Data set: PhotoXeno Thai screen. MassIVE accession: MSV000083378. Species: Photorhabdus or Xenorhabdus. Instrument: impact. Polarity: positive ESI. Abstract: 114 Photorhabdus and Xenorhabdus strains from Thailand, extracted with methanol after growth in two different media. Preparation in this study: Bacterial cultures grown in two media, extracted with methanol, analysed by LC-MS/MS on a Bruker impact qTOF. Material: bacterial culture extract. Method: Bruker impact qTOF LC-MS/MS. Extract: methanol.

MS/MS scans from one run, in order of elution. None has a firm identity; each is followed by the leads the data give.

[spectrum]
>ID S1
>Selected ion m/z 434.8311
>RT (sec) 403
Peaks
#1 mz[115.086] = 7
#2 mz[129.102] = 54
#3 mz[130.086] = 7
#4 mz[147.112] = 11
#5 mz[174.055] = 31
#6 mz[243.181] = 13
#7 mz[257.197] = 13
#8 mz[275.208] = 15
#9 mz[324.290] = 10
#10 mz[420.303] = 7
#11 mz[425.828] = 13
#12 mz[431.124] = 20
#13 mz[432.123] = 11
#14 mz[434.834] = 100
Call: Fragments with one fitting formula: 115.086 C5H11N2O+.

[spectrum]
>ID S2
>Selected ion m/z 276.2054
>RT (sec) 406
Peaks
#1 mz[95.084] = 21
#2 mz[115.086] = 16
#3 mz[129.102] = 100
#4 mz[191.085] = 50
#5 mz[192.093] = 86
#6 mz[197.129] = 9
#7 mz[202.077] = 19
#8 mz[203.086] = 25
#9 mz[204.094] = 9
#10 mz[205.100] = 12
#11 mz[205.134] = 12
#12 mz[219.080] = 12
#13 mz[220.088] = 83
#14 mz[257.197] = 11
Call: Fragments with one fitting formula: 115.086 C5H11N2O+.

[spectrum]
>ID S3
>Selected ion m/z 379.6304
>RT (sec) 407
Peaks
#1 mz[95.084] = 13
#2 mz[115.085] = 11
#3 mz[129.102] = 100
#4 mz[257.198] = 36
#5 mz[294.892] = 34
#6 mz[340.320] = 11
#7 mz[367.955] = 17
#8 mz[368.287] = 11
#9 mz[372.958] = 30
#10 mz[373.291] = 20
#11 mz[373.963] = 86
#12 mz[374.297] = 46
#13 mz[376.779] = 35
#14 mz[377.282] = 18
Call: Fragments with one fitting formula: 115.085 C5H11N2O+.

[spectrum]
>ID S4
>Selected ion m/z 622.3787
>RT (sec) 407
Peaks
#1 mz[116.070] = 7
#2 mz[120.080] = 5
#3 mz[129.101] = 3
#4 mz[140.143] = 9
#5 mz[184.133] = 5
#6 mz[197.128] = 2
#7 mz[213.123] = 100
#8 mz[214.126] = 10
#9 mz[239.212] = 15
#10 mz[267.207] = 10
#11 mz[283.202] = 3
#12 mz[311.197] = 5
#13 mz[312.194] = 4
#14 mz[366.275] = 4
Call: Best ion formula, uncertain: C31H52N5O8+.
Assigned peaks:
- m/z 239.212 C14H27N2O+
- m/z 213.123 C10H17N2O3+
- m/z 184.133 C10H18NO2+
- m/z 140.143 C9H18N+
- m/z 120.080 C8H10N+
- m/z 116.070 C5H10NO2+

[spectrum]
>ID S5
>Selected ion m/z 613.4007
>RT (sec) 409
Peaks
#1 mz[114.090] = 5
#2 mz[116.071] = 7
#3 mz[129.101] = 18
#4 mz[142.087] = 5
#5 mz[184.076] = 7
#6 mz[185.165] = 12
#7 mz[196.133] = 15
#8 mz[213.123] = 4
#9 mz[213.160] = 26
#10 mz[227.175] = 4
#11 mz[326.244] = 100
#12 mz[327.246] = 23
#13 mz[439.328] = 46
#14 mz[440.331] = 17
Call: Best ion formula, uncertain: C33H53N6O5+.
Ranked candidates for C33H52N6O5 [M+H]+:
- CNC(C(=O)NC(C(=O)N(C)C(C(=O)N(C)C(C(=O)NCC(=O)c1c[nH]c2ccccc12)C(C)C)C(C)C)C(C)C)C(C)C (in silico), p=0.12
- something else, p=0.88
Assigned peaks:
- m/z 213.160 C11H21N2O2+
- m/z 196.133 C11H18NO2+
- m/z 185.165 C10H21N2O+
- m/z 184.076 C12H10NO+
- m/z 142.087 C7H12NO2+
- m/z 116.071 C5H10NO2+
- m/z 114.090 C6H12NO+

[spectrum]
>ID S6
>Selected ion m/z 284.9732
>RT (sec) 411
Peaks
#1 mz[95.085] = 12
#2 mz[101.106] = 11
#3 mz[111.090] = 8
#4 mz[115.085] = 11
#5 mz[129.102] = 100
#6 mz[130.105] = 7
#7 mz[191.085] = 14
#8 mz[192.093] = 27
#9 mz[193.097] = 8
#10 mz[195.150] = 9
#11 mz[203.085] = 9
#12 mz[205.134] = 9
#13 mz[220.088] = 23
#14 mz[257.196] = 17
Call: Unknown.

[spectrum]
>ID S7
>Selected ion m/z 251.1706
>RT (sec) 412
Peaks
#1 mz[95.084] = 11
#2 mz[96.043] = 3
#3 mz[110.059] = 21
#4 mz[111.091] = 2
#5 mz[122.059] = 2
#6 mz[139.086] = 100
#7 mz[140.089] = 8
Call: Formula candidates: C9H23N4O4+ 0.27.

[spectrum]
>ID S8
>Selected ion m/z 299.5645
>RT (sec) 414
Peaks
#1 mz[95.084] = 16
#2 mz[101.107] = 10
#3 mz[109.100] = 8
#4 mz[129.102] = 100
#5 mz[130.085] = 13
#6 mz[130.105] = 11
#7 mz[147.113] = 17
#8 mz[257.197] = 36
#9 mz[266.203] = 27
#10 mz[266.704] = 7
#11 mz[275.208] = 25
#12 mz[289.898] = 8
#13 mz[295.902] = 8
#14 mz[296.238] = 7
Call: No annotation.

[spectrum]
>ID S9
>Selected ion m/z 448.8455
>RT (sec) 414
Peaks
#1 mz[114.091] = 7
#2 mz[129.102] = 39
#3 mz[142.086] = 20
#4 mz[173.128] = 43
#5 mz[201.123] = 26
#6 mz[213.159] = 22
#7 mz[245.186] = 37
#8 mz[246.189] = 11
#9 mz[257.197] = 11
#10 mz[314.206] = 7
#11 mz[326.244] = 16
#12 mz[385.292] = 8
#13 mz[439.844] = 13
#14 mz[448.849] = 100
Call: No confident match or formula.

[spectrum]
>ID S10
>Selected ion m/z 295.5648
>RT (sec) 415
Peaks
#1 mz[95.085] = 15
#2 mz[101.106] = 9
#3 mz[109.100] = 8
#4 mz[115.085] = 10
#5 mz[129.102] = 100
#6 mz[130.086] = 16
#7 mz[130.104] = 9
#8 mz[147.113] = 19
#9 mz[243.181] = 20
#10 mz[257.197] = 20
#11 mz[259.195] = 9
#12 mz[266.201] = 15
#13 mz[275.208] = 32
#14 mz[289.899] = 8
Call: No annotation.

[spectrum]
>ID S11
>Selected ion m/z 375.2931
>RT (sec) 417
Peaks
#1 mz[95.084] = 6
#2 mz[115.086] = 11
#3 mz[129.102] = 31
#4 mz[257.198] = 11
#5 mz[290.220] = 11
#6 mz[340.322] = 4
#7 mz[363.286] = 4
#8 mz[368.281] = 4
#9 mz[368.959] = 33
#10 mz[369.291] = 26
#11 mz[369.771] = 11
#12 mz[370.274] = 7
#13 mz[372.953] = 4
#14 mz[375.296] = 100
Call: Fragments with one fitting formula: 115.086 C5H11N2O+.

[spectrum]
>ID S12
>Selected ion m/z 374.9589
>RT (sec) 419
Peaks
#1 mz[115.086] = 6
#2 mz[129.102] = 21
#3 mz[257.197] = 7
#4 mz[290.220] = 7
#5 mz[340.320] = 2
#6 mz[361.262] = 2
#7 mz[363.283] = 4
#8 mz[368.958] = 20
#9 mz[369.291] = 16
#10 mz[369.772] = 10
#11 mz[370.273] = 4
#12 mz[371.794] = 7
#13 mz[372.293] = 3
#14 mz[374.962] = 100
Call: Fragments with one fitting formula: 115.086 C5H11N2O+.

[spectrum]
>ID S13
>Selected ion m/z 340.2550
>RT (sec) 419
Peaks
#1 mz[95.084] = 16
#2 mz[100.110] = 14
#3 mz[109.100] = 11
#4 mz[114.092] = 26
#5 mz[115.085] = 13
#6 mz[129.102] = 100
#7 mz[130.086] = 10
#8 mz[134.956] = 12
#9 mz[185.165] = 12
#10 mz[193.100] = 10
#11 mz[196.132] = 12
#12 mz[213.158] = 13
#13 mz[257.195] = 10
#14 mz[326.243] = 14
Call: Fragments with one fitting formula: 115.085 C5H11N2O+, 100.110 C6H14N+. Formula candidates: C18H34N3O3+ 0.08.

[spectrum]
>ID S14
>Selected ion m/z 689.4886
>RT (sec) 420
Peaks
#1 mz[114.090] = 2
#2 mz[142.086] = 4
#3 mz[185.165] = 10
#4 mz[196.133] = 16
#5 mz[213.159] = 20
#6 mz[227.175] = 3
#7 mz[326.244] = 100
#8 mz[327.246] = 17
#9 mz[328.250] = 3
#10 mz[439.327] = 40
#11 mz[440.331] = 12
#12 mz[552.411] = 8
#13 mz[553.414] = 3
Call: Likely formula C37H64N6O6 ([M+H]+, ion C37H65N6O6+).
Ranked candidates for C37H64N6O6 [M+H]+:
- CNC(C(=O)NC(C(=O)N(C)C(C(=O)N(C)C(C(=O)N(C)C(C(=O)NCCc1ccc(O)cc1)C(C)C)C(C)C)C(C)C)C(C)C)C(C)C, p=0.08
- CNC(C(=O)NC(C(=O)N(C)C(C(=O)N(C)C(C(=O)N(C)C(C(=O)NCC(O)c1ccccc1)C(C)C)C(C)C)C(C)C)C(C)C)C(C)C, p=0.07
- CNC(C(=O)NC(C(=O)N(C)C(C(=O)N(C)C(C(=O)N(C)C(C(=O)NCCc1ccccc1O)C(C)C)C(C)C)C(C)C)C(C)C)C(C)C (in silico), p=0.05
- CNC(C(=O)NC(C(=O)N(C)C(C(=O)N(C)C(C(=O)N(C)C(C(=O)NCCc1cccc(O)c1)C(C)C)C(C)C)C(C)C)C(C)C)C(C)C (in silico), p=0.03
- something else, p=0.77
Assigned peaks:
- m/z 213.159 C11H21N2O2+
- m/z 196.133 C11H18NO2+
- m/z 185.165 C10H21N2O+
- m/z 142.086 C7H12NO2+

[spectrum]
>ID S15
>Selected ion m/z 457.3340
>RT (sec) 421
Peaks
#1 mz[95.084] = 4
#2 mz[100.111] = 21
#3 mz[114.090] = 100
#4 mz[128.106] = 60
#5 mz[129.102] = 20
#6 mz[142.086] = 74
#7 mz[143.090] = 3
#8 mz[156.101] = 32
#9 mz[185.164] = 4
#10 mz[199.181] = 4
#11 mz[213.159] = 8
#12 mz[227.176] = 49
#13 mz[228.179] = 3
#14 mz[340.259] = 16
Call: Best ion formula, uncertain: C23H45N4O5+.
Assigned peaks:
- m/z 340.259 C18H34N3O3+
- m/z 213.159 C11H21N2O2+
- m/z 199.181 C11H23N2O+
- m/z 185.164 C10H21N2O+
- m/z 156.101 C8H14NO2+
- m/z 142.086 C7H12NO2+
- m/z 128.106 C7H14NO+
- m/z 114.090 C6H12NO+
- m/z 100.111 C6H14N+

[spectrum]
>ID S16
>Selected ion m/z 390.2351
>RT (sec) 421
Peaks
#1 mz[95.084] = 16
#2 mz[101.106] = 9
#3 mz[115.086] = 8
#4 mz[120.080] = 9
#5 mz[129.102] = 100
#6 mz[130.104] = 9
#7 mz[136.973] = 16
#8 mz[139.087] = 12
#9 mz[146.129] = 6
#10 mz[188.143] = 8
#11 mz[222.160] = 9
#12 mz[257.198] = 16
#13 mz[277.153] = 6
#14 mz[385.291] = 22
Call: Best ion formula, uncertain: C21H32N3O4+. A better scan would help confirm this.
Assigned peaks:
- m/z 277.153 C15H21N2O3+
- m/z 257.198 C17H25N2+
- m/z 222.160 C12H20N3O+
- m/z 188.143 C13H18N+
- m/z 146.129 C6H16N3O+
- m/z 139.087 C7H11N2O+
- m/z 120.080 C8H10N+
- m/z 115.086 C5H11N2O+
- m/z 101.106 C5H13N2+
- m/z 95.084 C7H11+

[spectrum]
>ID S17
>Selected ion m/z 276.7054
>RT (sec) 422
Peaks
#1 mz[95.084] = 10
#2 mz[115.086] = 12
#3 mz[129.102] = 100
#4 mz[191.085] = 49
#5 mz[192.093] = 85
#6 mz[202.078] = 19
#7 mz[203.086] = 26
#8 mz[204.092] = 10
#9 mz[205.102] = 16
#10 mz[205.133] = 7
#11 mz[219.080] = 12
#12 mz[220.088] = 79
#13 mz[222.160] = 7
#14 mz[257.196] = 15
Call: Unassigned.

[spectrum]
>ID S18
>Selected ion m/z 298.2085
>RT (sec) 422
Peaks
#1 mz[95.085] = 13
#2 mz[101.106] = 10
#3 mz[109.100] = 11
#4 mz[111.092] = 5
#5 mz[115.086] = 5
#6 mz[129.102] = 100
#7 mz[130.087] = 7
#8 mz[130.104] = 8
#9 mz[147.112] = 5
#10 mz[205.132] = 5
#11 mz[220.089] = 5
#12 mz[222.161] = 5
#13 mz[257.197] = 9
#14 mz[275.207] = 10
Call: Fragments with one fitting formula: 115.086 C5H11N2O+, 101.106 C5H13N2+.

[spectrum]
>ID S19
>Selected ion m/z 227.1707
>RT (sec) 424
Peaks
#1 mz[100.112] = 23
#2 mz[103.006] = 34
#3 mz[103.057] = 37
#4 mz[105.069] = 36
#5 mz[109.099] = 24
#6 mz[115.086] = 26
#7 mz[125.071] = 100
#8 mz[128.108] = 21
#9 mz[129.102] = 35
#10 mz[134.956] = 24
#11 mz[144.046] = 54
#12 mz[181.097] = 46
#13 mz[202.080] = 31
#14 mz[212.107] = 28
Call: Fragments with one fitting formula: 100.112 C6H14N+.

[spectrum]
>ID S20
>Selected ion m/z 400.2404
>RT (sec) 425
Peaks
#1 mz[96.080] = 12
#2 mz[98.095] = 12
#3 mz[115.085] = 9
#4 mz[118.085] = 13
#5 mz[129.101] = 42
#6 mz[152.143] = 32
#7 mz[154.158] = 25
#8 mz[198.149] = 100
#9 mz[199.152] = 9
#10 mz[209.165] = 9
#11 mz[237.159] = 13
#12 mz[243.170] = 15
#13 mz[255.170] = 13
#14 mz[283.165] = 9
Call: Formula candidates: C19H34N3O6+ 0.64. The first would be C19H33N3O6 as [M+H]+. If C19H34N3O6+: assigned ions: 283.165 C14H23N2O4+, 237.159 C13H21N2O2+, 209.165 C12H21N2O+, 198.149 C11H20NO2+, 154.158 C10H20N+, 152.143 C10H18N+, 118.085 C5H12NO2+, 115.085 C5H11N2O+, 98.095 C6H12N+, 96.080 C6H10N+.

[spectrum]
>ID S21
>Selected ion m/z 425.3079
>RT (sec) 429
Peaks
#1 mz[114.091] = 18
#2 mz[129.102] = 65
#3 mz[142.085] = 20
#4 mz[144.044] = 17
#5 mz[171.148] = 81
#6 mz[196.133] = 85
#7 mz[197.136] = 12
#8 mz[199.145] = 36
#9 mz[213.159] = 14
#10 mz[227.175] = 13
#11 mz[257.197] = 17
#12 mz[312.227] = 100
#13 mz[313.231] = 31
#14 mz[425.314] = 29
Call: Unknown.

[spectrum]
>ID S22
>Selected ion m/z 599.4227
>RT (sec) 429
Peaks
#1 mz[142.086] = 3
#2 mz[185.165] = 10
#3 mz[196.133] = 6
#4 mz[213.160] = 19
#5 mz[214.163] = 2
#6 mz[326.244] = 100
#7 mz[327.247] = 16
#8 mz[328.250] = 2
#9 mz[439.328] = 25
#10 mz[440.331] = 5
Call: [M+H]+ of C33H54N6O4; a weak lead is Rhabdopeptide I, CNC(C(=O)NC(C(=O)N(C)C(C(=O)N(C)C(C(=O)NCCc1c[nH]c2ccccc12)C(C)C)C(C)C)C(C)C)C(C)C or something close to it. Likely class: Carboxylic acids and derivatives.
Ranked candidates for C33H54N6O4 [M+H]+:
- Rhabdopeptide I, CNC(C(=O)NC(C(=O)N(C)C(C(=O)N(C)C(C(=O)NCCc1c[nH]c2ccccc12)C(C)C)C(C)C)C(C)C)C(C)C, p=0.53
- CC(C)C(N)C(=O)N(C)C(C(=O)N(C)C(C(=O)N(C)C(C(=O)NCCc1c[nH]c2ccccc12)C(C)C)C(C)C)C(C)C (in silico), p=0.03
- something else, p=0.44
Assigned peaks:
- m/z 213.160 C11H21N2O2+
- m/z 196.133 C11H18NO2+
- m/z 185.165 C10H21N2O+

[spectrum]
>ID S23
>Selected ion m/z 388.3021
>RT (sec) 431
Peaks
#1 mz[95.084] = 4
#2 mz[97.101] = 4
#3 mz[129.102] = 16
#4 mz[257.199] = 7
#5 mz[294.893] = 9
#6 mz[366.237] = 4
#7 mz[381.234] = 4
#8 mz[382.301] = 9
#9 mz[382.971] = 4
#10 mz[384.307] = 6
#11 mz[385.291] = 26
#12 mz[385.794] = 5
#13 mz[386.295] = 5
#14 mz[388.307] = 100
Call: Fragments with one fitting formula: 97.101 C7H13+.

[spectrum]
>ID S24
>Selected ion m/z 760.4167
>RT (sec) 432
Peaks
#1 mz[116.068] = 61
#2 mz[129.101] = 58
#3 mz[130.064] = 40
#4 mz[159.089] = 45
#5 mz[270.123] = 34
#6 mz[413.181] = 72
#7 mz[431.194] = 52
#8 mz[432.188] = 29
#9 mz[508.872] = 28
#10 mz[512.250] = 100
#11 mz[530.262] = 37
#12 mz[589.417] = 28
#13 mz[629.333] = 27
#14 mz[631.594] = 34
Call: Likely formula C37H57N7O10 ([M+H]+, ion C37H58N7O10+). A better scan would help confirm this.
Assigned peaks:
- m/z 159.089 C10H11N2+
- m/z 130.064 C9H8N+

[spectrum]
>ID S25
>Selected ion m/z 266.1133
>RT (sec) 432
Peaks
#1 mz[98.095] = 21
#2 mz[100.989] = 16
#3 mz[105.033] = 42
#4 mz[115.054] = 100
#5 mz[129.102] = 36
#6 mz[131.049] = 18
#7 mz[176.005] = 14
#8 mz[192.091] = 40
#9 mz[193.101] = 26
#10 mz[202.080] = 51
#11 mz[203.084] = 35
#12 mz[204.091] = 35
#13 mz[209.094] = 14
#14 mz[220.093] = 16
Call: Fragments with one fitting formula: 98.095 C6H12N+.

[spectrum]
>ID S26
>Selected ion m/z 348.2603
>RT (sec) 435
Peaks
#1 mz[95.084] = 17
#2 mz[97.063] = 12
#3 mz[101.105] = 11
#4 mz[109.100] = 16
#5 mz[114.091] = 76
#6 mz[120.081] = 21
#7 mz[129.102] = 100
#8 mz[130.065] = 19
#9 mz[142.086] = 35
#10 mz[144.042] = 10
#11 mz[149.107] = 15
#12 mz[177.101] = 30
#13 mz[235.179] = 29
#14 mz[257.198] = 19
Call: Neutral losses: C3H9NO2 to 257.198. Fragments with one fitting formula: 101.105 C5H13N2+. Formula candidates: C20H34N3O2+ 0.24.

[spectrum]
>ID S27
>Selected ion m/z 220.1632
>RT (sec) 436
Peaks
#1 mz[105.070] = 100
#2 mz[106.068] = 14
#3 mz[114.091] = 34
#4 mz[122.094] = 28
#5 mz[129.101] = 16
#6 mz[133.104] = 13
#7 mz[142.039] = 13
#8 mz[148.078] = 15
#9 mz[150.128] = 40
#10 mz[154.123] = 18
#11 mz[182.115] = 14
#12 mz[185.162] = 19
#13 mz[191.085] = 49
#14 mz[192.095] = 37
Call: Unassigned.

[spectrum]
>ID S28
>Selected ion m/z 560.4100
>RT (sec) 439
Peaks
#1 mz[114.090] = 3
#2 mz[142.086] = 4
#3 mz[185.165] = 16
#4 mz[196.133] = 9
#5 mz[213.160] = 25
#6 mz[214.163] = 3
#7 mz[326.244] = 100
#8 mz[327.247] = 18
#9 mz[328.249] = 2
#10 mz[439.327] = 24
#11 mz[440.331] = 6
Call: [M+H]+ of C31H53N5O4; a weak lead is CNC(C(=O)NC(C(=O)N(C)C(C(=O)N(C)C(C(=O)NCCc1ccccc1)C(C)C)C(C)C)C(C)C)C(C)C or something close to it.
Ranked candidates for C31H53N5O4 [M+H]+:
- CNC(C(=O)NC(C(=O)N(C)C(C(=O)N(C)C(C(=O)NCCc1ccccc1)C(C)C)C(C)C)C(C)C)C(C)C, p=0.55
- CC(C)C(N)C(=O)N(C)C(C(=O)N(C)C(C(=O)N(C)C(C(=O)NCCc1ccccc1)C(C)C)C(C)C)C(C)C (in silico), p=0.04
- something else, p=0.41
Assigned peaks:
- m/z 213.160 C11H21N2O2+
- m/z 196.133 C11H18NO2+
- m/z 185.165 C10H21N2O+

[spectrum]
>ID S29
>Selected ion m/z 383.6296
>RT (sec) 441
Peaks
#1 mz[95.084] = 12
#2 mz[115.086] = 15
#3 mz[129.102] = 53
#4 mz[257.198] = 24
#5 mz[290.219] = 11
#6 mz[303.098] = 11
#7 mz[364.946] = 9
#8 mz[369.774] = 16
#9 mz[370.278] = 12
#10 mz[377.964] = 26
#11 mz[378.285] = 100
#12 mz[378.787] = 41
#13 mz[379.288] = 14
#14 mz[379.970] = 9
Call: Fragments with one fitting formula: 115.086 C5H11N2O+.
